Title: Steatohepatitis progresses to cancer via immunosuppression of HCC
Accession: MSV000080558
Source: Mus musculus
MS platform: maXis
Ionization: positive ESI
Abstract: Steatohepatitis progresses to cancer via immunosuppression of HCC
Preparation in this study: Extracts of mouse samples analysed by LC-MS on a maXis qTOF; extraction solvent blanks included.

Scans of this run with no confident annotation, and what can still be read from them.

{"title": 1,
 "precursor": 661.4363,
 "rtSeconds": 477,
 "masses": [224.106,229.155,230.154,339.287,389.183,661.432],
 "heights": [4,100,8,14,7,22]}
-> Ion formula probably C36H61N4O5S+. A better scan would help confirm this. Confidence 0.72.
Peak formulas, by exact mass: 229.155 C11H21N2O3+; 230.154 C15H20NO+; 389.183 C19H25N4O5+; 661.432 precursor

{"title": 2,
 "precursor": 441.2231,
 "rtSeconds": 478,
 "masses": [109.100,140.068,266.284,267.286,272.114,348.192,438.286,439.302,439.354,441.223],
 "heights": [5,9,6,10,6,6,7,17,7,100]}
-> Ion formula probably C24H34NaO6+. A better scan would help confirm this.

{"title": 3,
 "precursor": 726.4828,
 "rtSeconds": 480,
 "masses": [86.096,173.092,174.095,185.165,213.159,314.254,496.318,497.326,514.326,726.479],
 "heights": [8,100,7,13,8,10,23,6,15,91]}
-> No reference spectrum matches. No confident formula. Low-mass fragments fit 173.092 C7H13N2O3+, 86.096 C5H12N+.

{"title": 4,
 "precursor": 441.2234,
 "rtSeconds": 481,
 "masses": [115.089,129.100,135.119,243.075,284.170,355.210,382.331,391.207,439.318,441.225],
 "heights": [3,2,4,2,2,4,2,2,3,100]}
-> Ion formula probably C24H34NaO6+. A better scan would help confirm this.

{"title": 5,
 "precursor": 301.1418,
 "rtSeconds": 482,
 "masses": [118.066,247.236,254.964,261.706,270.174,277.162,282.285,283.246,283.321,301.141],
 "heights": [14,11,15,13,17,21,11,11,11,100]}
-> Ion formula probably C16H22NaO4+. A better scan would help confirm this. Much of the strong signal is not assigned to this ion.

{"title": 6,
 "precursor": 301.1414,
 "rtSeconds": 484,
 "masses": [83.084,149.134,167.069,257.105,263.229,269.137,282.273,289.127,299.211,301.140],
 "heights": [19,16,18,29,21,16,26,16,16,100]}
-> Ion formula probably C16H22NaO4+. A better scan would help confirm this. Much of the strong signal is not assigned to this ion.

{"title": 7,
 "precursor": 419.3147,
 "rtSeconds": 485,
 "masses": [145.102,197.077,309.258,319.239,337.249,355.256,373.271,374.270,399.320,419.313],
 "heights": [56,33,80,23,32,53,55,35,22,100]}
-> Ion formula probably C26H43O4+.

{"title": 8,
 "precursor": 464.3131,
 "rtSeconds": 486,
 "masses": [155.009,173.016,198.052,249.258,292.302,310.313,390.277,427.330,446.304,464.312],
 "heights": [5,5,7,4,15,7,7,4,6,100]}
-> Composition C23H47NO6P+; not identified further.

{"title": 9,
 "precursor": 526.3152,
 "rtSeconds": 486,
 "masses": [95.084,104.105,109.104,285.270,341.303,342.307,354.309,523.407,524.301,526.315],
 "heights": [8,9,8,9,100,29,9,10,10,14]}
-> Composition C24H49NO9P+; not identified further. Class: Glycerophospholipids. A better scan would help confirm this. Confidence 0.95.
Peak formulas, by exact mass: 95.084 C7H11+; 341.303 C21H41O3+ (loss of C3H8NO6P); 526.315 precursor

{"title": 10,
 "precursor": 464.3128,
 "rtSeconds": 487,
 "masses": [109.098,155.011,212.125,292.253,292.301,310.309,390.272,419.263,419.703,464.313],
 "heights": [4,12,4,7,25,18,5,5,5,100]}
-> Composition C23H47NO6P+; not identified further.

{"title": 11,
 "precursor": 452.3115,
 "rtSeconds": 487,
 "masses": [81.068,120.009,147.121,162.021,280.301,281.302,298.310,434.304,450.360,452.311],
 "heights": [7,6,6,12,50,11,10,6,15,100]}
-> Ion formula probably C22H47NO6P+. A better scan would help confirm this. Confidence 0.81.
Peak formulas, by exact mass: 280.301 C19H38N+ (loss of C3H9O6P); 298.310 C19H40NO+ (loss of C3H7O5P); 434.304 C22H45NO5P+ (loss of H2O); 452.311 precursor

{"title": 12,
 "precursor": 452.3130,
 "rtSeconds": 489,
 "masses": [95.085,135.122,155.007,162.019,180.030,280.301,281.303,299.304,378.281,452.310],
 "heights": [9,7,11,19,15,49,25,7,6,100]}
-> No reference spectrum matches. No confident formula. Low-mass fragments fit 95.085 C7H11+.

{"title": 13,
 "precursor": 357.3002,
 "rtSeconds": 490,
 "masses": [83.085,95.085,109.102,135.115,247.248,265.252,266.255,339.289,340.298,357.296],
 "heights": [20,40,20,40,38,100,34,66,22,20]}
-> Likely formula C21H40O4 ([M+H]+, ion C21H41O4+). A better scan would help confirm this. Confidence 0.75.
Peak formulas, by exact mass: 83.085 C6H11+; 95.085 C7H11+; 265.252 C18H33O+ (loss of C3H8O3); 339.289 C21H39O3+ (loss of H2O); 357.296 precursor

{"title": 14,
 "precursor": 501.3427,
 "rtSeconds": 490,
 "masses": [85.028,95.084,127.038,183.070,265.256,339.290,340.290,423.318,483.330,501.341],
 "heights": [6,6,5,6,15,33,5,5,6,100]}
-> Likely formula C27H48O8 ([M+H]+, ion C27H49O8+). Confidence 0.71.
Chance of each structure for C27H48O8 [M+H]+: 17% 2,3-diacetyloxypropyl 12-acetyloxyoctadecanoate, CCCCCCC(CCCCCCCCCCC(=O)OCC(COC(C)=O)OC(C)=O)OC(C)=O; 83% other
Peak formulas, by exact mass: 85.028 C4H5O2+; 95.084 C7H11+; 127.038 C6H7O3+; 339.290 C21H39O3+ (loss of C6H10O5); 483.330 C27H47O7+ (loss of H2O); 501.341 precursor

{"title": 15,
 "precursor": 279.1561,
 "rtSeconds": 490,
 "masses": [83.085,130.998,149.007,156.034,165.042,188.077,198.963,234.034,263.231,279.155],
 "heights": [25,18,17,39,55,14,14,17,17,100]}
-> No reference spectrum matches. No confident formula.

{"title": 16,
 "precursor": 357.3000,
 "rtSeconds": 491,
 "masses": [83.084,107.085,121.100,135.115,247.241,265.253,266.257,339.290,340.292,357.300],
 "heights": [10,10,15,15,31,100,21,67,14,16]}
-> Likely formula C21H40O4 ([M+H]+, ion C21H41O4+). A better scan would help confirm this. Confidence 0.75.
Peak formulas, by exact mass: 107.085 C8H11+; 121.100 C9H13+; 247.241 C18H31+ (loss of C3H10O4); 265.253 C18H33O+ (loss of C3H8O3); 339.290 C21H39O3+ (loss of H2O); 357.300 precursor

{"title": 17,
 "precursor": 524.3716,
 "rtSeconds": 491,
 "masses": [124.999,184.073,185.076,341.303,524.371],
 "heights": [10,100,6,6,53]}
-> Composition C26H55NO7P+; not identified further. A better scan would help confirm this. Confidence 0.96.
Peak formulas, by exact mass: 124.999 C2H6O4P+; 184.073 C5H15NO4P+; 524.371 precursor

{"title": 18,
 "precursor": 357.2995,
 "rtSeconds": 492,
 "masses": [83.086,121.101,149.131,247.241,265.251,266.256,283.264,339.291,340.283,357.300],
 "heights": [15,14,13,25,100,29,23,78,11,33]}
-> Likely formula C21H40O4 ([M+H]+, ion C21H41O4+). A better scan would help confirm this. Confidence 0.75.
Peak formulas, by exact mass: 83.086 C6H11+; 121.101 C9H13+; 247.241 C18H31+ (loss of C3H10O4); 265.251 C18H33O+ (loss of C3H8O3); 283.264 C18H35O2+ (loss of C3H6O2); 357.300 precursor

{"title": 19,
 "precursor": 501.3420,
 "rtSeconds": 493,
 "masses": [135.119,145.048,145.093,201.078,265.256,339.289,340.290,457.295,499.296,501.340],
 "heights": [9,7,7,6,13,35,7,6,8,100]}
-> Ion formula probably C27H49O8+.

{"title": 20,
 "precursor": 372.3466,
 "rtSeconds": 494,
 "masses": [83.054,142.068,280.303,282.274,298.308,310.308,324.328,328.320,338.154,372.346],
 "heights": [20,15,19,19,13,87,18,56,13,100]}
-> Ion formula probably C22H46NO3+.

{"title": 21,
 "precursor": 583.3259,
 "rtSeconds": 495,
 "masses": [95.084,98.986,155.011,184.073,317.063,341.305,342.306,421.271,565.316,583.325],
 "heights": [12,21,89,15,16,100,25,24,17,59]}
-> Probably LPI 18:0, C27H53O12P, as [M+H-H2O]+. A better scan would help confirm this. Confidence 0.78.
Peak formulas, by exact mass: 155.011 C3H8O5P+; 184.073 C9H12O4+•; 317.063 C9H18O10P+; 341.305 C21H41O3+; 421.271 C21H42O6P+ (loss of C6H10O5); 583.325 precursor

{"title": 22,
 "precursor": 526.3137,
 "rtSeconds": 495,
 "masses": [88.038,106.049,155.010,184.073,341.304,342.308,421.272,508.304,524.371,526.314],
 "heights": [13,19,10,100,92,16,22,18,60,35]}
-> Tentatively the lipid LPS 18:0 (C24H48NO9P, [M+H]+). Confidence 0.56.
Peak formulas, by exact mass: 88.038 C3H6NO2+; 106.049 C3H8NO3+; 155.010 C3H8O5P+; 184.073 C5H15NO4P+; 341.304 C21H41O3+ (loss of C3H8NO6P); 421.272 C21H42O6P+ (loss of C3H7NO3); 508.304 C24H47NO8P+ (loss of H2O); 526.314 precursor

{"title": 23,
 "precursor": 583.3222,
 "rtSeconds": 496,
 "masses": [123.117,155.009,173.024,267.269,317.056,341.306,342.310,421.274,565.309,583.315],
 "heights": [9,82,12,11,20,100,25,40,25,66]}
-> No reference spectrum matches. No confident formula. Low-mass fragments fit 123.117 C9H15+.

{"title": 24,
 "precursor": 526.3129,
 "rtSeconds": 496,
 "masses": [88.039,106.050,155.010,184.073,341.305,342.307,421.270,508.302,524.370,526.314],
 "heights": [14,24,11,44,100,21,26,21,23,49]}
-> Probably LPS 18:0, C24H48NO9P, as [M+H]+. Confidence 0.77.
Peak formulas, by exact mass: 88.039 C3H6NO2+; 106.050 C3H8NO3+; 155.010 C3H8O5P+; 184.073 C5H15NO4P+; 341.305 C21H41O3+ (loss of C3H8NO6P); 421.270 C21H42O6P+ (loss of C3H7NO3); 508.302 C24H47NO8P+ (loss of H2O); 526.314 precursor

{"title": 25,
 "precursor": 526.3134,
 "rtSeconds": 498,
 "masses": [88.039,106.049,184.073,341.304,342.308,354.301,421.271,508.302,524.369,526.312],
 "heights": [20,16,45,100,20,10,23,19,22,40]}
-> Probably LPS 18:0, C24H48NO9P, as [M+H]+. Confidence 0.77.
Peak formulas, by exact mass: 88.039 C3H6NO2+; 106.049 C3H8NO3+; 184.073 C5H15NO4P+; 341.304 C21H41O3+ (loss of C3H8NO6P); 354.301 C21H40NO3+ (loss of C3H9O6P); 421.271 C21H42O6P+ (loss of C3H7NO3); 508.302 C24H47NO8P+ (loss of H2O); 526.312 precursor

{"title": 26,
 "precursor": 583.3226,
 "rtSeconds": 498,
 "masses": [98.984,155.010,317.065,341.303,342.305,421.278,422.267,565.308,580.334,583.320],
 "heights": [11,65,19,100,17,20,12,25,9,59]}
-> Probably LPI 18:0, C27H53O12P, as [M+H-H2O]+. A better scan would help confirm this. Confidence 0.79.
Peak formulas, by exact mass: 98.984 H4O4P+; 155.010 C3H8O5P+; 341.303 C21H41O3+; 421.278 C21H41O8+ (loss of C6H11O3P); 422.267 C24H38O6+•; 583.320 precursor

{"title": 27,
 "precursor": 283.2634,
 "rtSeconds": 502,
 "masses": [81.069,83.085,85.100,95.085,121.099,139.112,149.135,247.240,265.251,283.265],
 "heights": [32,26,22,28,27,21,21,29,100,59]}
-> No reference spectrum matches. No confident formula. Low-mass fragments fit 139.112 C9H15O+, 95.085 C7H11+.

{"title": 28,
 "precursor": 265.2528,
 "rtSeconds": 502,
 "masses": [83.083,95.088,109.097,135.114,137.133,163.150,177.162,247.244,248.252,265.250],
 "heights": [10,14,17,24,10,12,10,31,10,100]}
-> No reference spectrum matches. No confident formula. Low-mass fragments fit 137.133 C10H17+.

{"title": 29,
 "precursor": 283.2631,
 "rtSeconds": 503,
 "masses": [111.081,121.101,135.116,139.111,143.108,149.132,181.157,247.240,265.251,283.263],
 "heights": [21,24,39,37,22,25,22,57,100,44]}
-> Composition C18H35O2+; not identified further. A better scan would help confirm this.

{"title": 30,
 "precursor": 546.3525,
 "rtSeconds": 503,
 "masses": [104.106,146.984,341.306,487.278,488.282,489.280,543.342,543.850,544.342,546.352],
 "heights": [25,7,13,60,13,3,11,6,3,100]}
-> Tentatively the lipid LPC 18:0 (C26H54NO7P, [M+Na]+). Confidence 0.53.
Peak formulas, by exact mass: 146.984 C4H4O4P+; 341.306 C21H41O3+; 487.278 C23H45NaO7P+ (loss of C3H9N); 546.352 precursor

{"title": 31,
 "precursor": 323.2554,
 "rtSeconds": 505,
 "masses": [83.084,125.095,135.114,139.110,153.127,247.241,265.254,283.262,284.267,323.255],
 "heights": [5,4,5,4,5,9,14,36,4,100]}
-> Ion formula probably C18H36NaO3+. Confidence 0.85.
Peak formulas, by exact mass: 125.095 C8H13O+ (loss of C10H23NaO2); 153.127 C10H17O+ (loss of C8H19NaO2); 247.241 C18H31+ (loss of H5NaO3); 283.262 C18H35O2+ (loss of HNaO); 323.255 precursor

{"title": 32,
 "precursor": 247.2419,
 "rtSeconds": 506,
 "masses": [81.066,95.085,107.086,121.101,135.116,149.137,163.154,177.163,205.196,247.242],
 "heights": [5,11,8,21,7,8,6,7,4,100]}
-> Composition C18H31+; not identified further. A better scan would help confirm this.

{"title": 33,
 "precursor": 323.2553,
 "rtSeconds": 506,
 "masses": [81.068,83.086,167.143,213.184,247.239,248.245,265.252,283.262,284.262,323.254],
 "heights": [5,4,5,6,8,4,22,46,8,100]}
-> Ion formula probably C18H36NaO3+. Confidence 0.85.
Peak formulas, by exact mass: 83.086 C6H11+; 167.143 C11H19O+ (loss of C7H17NaO2); 213.184 C13H25O2+ (loss of C5H11NaO); 265.252 C18H33O+ (loss of H3NaO2); 283.262 C18H35O2+ (loss of HNaO); 323.254 precursor

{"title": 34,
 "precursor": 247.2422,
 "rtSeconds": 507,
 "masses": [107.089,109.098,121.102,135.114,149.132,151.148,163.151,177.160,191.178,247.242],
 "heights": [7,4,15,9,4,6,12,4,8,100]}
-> Composition C18H31+; not identified further. A better scan would help confirm this.
